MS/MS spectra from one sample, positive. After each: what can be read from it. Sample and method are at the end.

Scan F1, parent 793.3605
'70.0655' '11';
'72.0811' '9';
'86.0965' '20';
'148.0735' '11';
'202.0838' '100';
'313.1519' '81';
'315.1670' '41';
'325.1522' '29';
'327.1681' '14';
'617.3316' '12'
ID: Losses from the precursor: C6H8O6 to 617.3316. By mass alone: 86.0965 C5H12N+, 72.0811 C4H10N+, 70.0655 C4H8N+. No confident formula. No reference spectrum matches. Elutes at 260 s.

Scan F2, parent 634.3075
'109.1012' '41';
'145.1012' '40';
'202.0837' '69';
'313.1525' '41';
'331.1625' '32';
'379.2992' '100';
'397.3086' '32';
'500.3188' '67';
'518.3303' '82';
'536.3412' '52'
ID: By mass alone: 145.1012 C11H13+, 109.1012 C8H13+. Ranked ion formulas (unconfirmed): C30H52NO9S2+ (score 0.47, explains 96%). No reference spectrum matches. Elutes at 258 s.

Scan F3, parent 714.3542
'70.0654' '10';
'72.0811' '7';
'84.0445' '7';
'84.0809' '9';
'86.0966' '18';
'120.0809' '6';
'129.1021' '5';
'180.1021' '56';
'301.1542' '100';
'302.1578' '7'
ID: By mass alone: 129.1021 C6H13N2O+, 120.0809 C8H10N+, 86.0966 C5H12N+, 84.0809 C5H10N+, 84.0445 C4H6NO+, 72.0811 C4H10N+, 70.0654 C4H8N+. Possible markers: 86.0966 (leucine or isoleucine immonium). No confident formula. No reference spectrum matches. Elutes at 257 s.
